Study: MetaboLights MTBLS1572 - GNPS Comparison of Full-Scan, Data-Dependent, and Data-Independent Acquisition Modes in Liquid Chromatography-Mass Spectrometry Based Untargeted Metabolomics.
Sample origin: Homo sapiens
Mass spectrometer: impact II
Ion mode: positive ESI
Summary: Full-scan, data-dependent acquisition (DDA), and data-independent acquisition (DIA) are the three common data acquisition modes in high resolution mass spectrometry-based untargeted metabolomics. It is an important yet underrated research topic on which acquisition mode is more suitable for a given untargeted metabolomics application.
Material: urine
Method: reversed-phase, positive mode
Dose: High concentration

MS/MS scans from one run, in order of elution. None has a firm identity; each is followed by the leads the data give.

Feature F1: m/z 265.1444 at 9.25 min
67.0537 943 [C5H7+]
81.0338 389
95.0856 1638 [C7H11+]
105.0705 449 [C8H9+]
108.0580 392
123.0808 1979 [C8H11O+]
151.0756 9999 [C9H11O2+]
152.0796 973
Call: [M+H]+ of C15H20O4; best candidate, uncertain: Gamma-CEHC, Cc1c(O)cc2c(c1C)OC(C)(CCC(=O)O)CC2.
Ranked candidates for C15H20O4 [M+H]+: Gamma-CEHC, Cc1c(O)cc2c(c1C)OC(C)(CCC(=O)O)CC2 57%; Cc1cc2c(c(C)c1O)CC(CC(=O)O)C(C)(C)O2 5%; Cc1cc2c(c(C)c1O)CCC(C)(CCC(=O)O)O2 4%; Cc1cc(O)c(C)c2c1OC(C)(CCC(=O)O)CC2 3%; not listed 31%

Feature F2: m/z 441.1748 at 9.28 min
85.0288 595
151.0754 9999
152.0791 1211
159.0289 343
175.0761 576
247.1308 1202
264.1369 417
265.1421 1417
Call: Precursor loses C6H8O6 to 265.1421. By mass alone: 85.0288 C4H5O2+.

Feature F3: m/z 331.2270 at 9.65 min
56.9648 1589
79.0546 1743 [C6H7+]
81.0700 2451 [C6H9+]
91.0542 2656 [C7H7+]
93.0698 2198 [C7H9+]
95.0856 1963 [C7H11+]
98.9755 9999
105.0701 3183 [C8H9+]
107.0862 2768 [C8H11+]
109.1007 1487 [C8H13+]
116.9868 1555
119.0857 1827 [C9H11+]
131.0856 2170 [C10H11+]
133.1017 1903 [C10H13+]
143.0847 1520 [C11H11+]
145.1012 1927 [C11H13+]
147.1173 1587 [C11H15+]
157.1017 1991 [C12H13+]
159.1174 1992 [C12H15+]
295.2062 2291 [C21H27O+ (2 H2O lost)]
313.2164 2171 [C21H29O2+ (H2O lost)]
331.2249 2522 [precursor]
Call: Ion formula C21H31O3+; adduct and structure open. Possibly formed in the source.

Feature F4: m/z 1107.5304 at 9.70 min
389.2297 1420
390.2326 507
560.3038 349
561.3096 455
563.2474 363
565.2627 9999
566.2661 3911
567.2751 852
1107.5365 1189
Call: Best ion formula, uncertain: C54H84NaO22+. This ion alone may not settle the call. Much of the strong signal is not assigned to this ion.

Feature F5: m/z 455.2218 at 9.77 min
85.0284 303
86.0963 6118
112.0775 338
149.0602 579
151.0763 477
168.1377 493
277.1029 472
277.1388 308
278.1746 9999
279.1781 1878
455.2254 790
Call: Tentative formulas, best first: C25H31N2O6+ (95% of fragment height). By mass alone: 86.0963 C5H12N+.

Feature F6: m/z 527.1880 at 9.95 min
141.0184 392 [C6H5O4+]
349.2376 530
351.1557 2012 [C20H24NaO4+]
352.1568 394
527.1885 9999 [precursor]
Call: Ion C26H32NaO10+, likely [M+Na]+ of C26H32O10; structure open. This ion alone may not settle the call.

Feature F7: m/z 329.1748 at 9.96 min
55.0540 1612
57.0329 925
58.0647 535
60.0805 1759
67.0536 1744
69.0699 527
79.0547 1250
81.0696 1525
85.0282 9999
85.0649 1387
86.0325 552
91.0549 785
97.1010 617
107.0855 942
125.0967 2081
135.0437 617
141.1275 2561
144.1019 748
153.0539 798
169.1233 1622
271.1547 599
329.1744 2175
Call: By mass alone: 97.1010 C7H13+, 91.0549 C7H7+, 79.0547 C6H7+, 69.0699 C5H9+, 60.0805 C3H10N+, 58.0647 C3H8N+, 57.0329 C3H5O+, 55.0540 C4H7+.

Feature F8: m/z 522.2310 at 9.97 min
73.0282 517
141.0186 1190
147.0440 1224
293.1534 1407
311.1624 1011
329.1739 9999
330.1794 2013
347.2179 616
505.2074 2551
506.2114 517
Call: Tentative formulas, best first: C21H36N3O12+ (100% of fragment height). Under C21H36N3O12+: fragments: 505.2074 C21H33N2O12+, 347.2179 C16H31N2O6+, 293.1534 C20H21O2+, 147.0440 C9H7O2+, 141.0186 C6H5O4+, 73.0282 C3H5O2+.

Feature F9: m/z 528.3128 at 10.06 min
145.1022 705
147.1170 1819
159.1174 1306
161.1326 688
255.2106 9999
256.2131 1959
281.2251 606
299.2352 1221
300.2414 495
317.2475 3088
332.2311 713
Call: By mass alone: 161.1326 C12H17+, 159.1174 C12H15+, 147.1170 C11H15+, 145.1022 C11H13+.

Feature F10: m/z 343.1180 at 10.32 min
95.0491 905 [C6H7O+]
98.9755 1467
115.0549 1411 [C9H7+]
123.0444 9999 [C7H7O2+]
129.0701 2179 [C10H9+]
131.0489 1188 [C9H7O+]
135.0444 9740 [C8H7O2+]
139.0391 1566 [C7H7O3+]
143.0497 1604 [C10H7O+]
145.0647 1055 [C10H9O+]
157.0647 923 [C11H9O+]
161.0602 2663 [C10H9O2+]
173.0598 4272 [C11H9O2+]
185.0600 1739 [C12H9O2+]
187.0757 1030 [C12H11O2+]
203.0852 1274 [C16H11+]
231.0808 889 [C17H11O+]
254.0570 1354
255.0653 993 [C15H11O4+ (C4H8O2 lost)]
277.0844 1009 [C18H13O3+ (CH6O3 lost)]
307.0964 1221 [C19H15O4+ (2 H2O lost)]
325.1076 936 [C19H17O5+ (H2O lost)]
Call: [M+H]+ of C19H18O6; best candidate, uncertain: sesamin monocatechol, Oc1ccc(C2OCC3C(c4ccc5c(c4)OCO5)OCC23)cc1O.
Ranked candidates for C19H18O6 [M+H]+: sesamin monocatechol, Oc1ccc(C2OCC3C(c4ccc5c(c4)OCO5)OCC23)cc1O 67%; not listed 33%

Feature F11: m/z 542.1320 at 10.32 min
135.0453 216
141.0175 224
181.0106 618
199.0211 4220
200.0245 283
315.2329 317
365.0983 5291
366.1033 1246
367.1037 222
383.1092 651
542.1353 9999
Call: Best ion formula, uncertain: C25H26NaO12+. What was isolated is the M+1 isotope of that ion.

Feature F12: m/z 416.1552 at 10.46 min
85.0287 321
149.0235 9999 [C8H5O3+]
150.0265 667
181.0860 446 [C10H13O3+]
223.0964 1322 [C12H15O4+]
239.1630 1162 [C14H23O3+]
Call: [M+NH4]+ of C18H22O10; a weak lead is CCCCOC(=O)c1ccccc1C(=O)OC1OC(C(=O)O)C(O)C(O)C1O or something close to it. Class: Organooxygen compounds.
Ranked candidates for C18H22O10 [M+NH4]+: CCCCOC(=O)c1ccccc1C(=O)OC1OC(C(=O)O)C(O)C(O)C1O 68%; not listed 32%

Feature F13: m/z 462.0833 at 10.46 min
121.1017 432 [C9H13+]
133.1012 386
135.0455 824 [C8H7O2+]
145.1009 582 [C11H13+]
147.1173 336
157.1008 428 [C12H13+]
159.1170 576 [C12H15+]
185.1342 326
203.0699 471
253.1942 2065
271.2043 1372
288.1594 620
289.2151 508
335.0882 736 [C18H16NaO5+]
347.0878 648
365.0986 9999 [C19H18NaO6+ (H3NO3S lost)]
366.1024 2270
383.1098 596 [C19H20NaO7+ (HNO2S lost)]
445.0549 2895 [C19H18NaO9S+ (NH3 lost)]
446.0594 468
447.2379 3806
Call: Best ion formula, uncertain: C19H21NNaO9S+. This ion alone may not settle the call.

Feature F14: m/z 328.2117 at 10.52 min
55.0537 1149 [C4H7+]
57.0691 804 [C4H9+]
60.0803 1654 [C3H10N+]
67.0534 447 [C5H7+]
69.0335 767 [C4H5O+]
79.0542 1050 [C6H7+]
81.0695 1052 [C6H9+]
83.0487 2254 [C5H7O+]
85.0286 2695 [C4H5O2+]
91.0541 648 [C7H7+]
95.0856 551 [C7H11+]
107.0856 1173 [C8H11+]
125.0966 9999 [C8H13O+]
126.0991 810
144.1025 1005 [C7H14NO2+]
145.0494 757 [C6H9O4+]
328.2115 7572 [precursor]
Call: Best ion formula, uncertain: C17H30NO5+.

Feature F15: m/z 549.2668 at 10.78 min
135.0442 4699 [C8H7O2+]
136.0485 567
199.0219 803 [C6H8NaO6+]
203.0694 1398
233.0806 1315
371.2195 1067
373.2358 3933 [C21H34NaO4+]
374.2401 940
375.2496 1202 [C21H36NaO4+]
547.2518 2438
549.2678 9999 [precursor]
Call: Ion C27H42NaO10+, likely [M+Na]+ of C27H42O10; structure open. This ion alone may not settle the call.

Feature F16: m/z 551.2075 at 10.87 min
81.0339 1052 [C5H5O+]
85.0287 658 [C4H5O2+]
113.0242 701 [C5H5O3+]
123.0444 3684 [C7H7O2+]
135.0446 7519 [C8H7O2+]
136.0474 554
137.0600 782 [C8H9O2+]
141.0186 886 [C6H5O4+]
159.0300 709 [C6H7O5+]
173.0602 1260 [C11H9O2+]
175.0758 951 [C11H11O2+]
191.0708 1765 [C11H11O3+]
203.0709 2575 [C12H11O3+]
207.1018 1095 [C12H15O3+]
221.0809 579 [C12H13O4+]
233.0801 2846
375.1780 9999 [C19H28NaO6+]
375.2532 710
376.1820 1678
397.1137 1056
549.2727 874
551.2117 4055 [precursor]
Call: Best ion formula, uncertain: C25H36NaO12+. This ion alone may not settle the call.

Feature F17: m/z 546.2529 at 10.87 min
135.0441 665 [C8H7O2+]
141.0195 540 [C6H5O4+]
149.0238 496 [C8H5O3+]
159.0287 364
185.0804 325
197.0805 9999 [C10H13O4+]
198.0836 934
203.0701 348
335.1851 1692 [C19H27O5+]
353.1029 406
Call: Ion C25H40NO12+, likely [M+NH4]+ of C25H36O12; structure open. A better scan would help confirm this.

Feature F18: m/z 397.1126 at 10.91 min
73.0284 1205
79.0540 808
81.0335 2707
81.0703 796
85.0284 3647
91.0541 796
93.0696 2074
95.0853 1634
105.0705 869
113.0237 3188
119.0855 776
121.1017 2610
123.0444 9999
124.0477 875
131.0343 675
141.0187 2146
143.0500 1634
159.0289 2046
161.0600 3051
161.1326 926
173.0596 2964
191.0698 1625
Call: Tentative formulas, best first: C18H21O10+ (97% of fragment height). By mass alone: 121.1017 C9H13+, 113.0237 C5H5O3+, 105.0705 C8H9+, 81.0703 C6H9+, 73.0284 C3H5O2+.

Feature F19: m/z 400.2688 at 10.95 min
60.0807 713 [C3H10N+]
67.0541 552 [C5H7+]
69.0695 248 [C5H9+]
71.0493 254 [C4H7O+]
79.0540 804 [C6H7+]
81.0697 818 [C6H9+]
85.0280 863 [C4H5O2+]
91.0537 543 [C7H7+]
93.0700 1534 [C7H9+]
95.0855 947 [C7H11+]
97.0650 685 [C6H9O+]
105.0702 853 [C8H9+]
107.0853 319 [C8H11+]
109.1014 265 [C8H13+]
119.0857 648 [C9H11+]
121.1012 2365 [C9H13+]
133.1014 345 [C10H13+]
135.1163 291 [C10H15+]
144.1035 351 [C7H14NO2+]
161.1327 1199 [C12H17+]
197.1533 388 [C12H21O2+]
400.2696 9999 [precursor]
Call: A weak lead: CAR 14:2;O2, C21H37NO6, [M+H]+.

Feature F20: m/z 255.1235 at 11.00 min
55.0175 798 [C3H3O+]
55.0536 865 [C4H7+]
79.0540 1445 [C6H7+]
81.0696 638 [C6H9+]
91.0543 2178 [C7H7+]
93.0701 1021 [C7H9+]
94.0658 528
95.0502 437 [C6H7O+]
105.0706 904 [C8H9+]
107.0860 804 [C8H11+]
108.0570 695
109.0653 1161 [C7H9O+]
121.0652 1467 [C8H9O+]
131.0855 905 [C10H11+]
135.0808 3747 [C9H11O+]
136.0849 525
149.0970 747 [C10H13O+]
177.0909 1273 [C11H13O2+ (C2H6O3 lost)]
191.1069 743 [C12H15O2+ (CH2O2 + H2O lost)]
195.1017 9999 [C11H15O3+ (C2H4O2 lost)]
196.1047 989
Call: Ion C13H19O5+, likely [M+H]+ of C13H18O5; structure open.
Ranked candidates for C13H18O5 [M+H]+: 3,4-dimethyl-5-carboxyethyl-2-furanbutanoic acid, Cc1c(CCCC(=O)O)oc(CCC(=O)O)c1C 26%; 4-methyl-5-carboxyethyl-2-furanpentanoic acid, Cc1cc(CCCCC(=O)O)oc1CCC(=O)O 11%; CC1CCC2CC(=O)OC3OC4CCC1C23OO4 9%; CC12CCC3CCCC4CC(=O)OC(O1)C34OO2 5%; CC12OCCC3(CCCC4CC(=O)OCC43O1)O2 4%; not listed 45%

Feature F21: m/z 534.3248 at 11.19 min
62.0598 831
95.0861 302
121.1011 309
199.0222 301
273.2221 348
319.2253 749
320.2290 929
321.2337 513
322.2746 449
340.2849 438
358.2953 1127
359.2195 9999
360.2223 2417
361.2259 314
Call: Tentative formulas, best first: C30H48NO5S+ (94% of fragment height). By mass alone: 62.0598 C2H8NO+.

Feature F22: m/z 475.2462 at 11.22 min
60.0805 647 [C3H10N+]
69.0700 252 [C5H9+]
81.0328 256 [C5H5O+]
81.0698 568 [C6H9+]
84.0798 236 [C5H10N+]
85.0284 5771 [C4H5O2+]
86.0317 326
109.1020 424 [C8H13+]
122.0271 782 [C3H8NO2S+]
123.1174 421 [C9H15+]
130.0511 296 [C5H8NO3+]
130.0863 683 [C6H12NO2+]
133.1012 392 [C10H13+]
144.1023 649 [C7H14NO2+]
151.1123 382 [C10H15O+]
169.1215 316 [C10H17O2+]
253.1431 619 [C14H21O4+]
256.1530 256 [C13H22NO4+]
319.2252 547
475.2474 9999 [precursor]
Call: Ion C22H39N2O7S+, likely [M+H]+ of C22H38N2O7S; structure open.
Ranked candidates for C22H38N2O7S [M+H]+: CCCCCC=CC(CC(=O)OC(CC(=O)[O-])C[N+](C)(C)C)SCC(NC(C)=O)C(=O)O (in silico) 15%; not listed 85%
